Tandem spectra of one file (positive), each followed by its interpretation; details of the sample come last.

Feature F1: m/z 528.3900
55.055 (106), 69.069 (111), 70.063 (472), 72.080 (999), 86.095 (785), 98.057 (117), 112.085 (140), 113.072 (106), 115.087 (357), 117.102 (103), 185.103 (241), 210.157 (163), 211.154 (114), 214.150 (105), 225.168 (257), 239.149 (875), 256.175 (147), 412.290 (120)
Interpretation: Low-mass fragments fit 115.087 C5H11N2O+, 72.080 C4H10N+, 69.069 C5H9+. No confident formula. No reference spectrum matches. Retention 89 s.

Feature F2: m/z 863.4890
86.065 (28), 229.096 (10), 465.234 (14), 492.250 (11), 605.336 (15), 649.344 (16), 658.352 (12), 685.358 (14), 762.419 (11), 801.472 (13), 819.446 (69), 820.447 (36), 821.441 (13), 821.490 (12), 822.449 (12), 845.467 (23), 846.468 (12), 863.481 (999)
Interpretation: Precursor loses NH3 to 846.468, C3H6 to 821.441. No confident formula. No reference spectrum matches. Retention 90 s.

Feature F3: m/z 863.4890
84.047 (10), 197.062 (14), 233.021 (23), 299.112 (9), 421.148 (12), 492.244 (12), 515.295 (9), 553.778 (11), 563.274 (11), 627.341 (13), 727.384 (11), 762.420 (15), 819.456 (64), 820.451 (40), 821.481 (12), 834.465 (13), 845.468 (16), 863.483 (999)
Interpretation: Precursor loses C2H2O to 821.481. No confident formula. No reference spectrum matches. Retention 91 s.

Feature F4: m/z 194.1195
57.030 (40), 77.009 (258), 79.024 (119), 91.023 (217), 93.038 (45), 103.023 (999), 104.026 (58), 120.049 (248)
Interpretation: Formula candidates: C8H20NO2S+, score 0.20. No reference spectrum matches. Retention 93 s.

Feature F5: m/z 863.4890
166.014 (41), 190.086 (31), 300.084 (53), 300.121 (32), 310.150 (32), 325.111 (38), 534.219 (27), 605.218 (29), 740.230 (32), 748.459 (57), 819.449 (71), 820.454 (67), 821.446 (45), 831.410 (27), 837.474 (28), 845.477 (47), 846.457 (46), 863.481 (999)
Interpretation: Precursor loses H2O to 845.477, C3H6 to 821.446. No confident formula. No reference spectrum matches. Retention 92 s.

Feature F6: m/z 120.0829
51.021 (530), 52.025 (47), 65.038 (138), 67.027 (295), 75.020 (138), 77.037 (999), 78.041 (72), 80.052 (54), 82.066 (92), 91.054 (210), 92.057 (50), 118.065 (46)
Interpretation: Tentative composition C5H14NS+. The call may need more than this one scan. Some main peaks are unassigned, so the spectrum may be mixed. Retention 89 s.

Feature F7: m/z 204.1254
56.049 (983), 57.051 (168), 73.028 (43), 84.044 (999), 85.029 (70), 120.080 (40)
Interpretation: Low-mass fragments fit 85.029 C4H5O2+, 56.049 C3H6N+. No confident formula. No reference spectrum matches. Retention 88 s.

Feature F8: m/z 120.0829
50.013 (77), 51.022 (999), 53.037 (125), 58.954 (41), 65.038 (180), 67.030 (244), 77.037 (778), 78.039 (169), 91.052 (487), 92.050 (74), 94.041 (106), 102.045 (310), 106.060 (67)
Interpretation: Low-mass fragments fit 92.050 C6H6N+. No confident formula. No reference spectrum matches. Retention 95 s.

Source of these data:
Organism listed for the study: Marine sponges, algae and tunicates
Study design: The study prioritised one sponge extract containing a new alkaloid family.
Method: UPLC-QTOF MS/MS, Agilent 6545
Material: marine sponge n-BuOH extract
Extract: n-BuOH partition of EtOH extract
Study: Marine Specimens Lab
Repository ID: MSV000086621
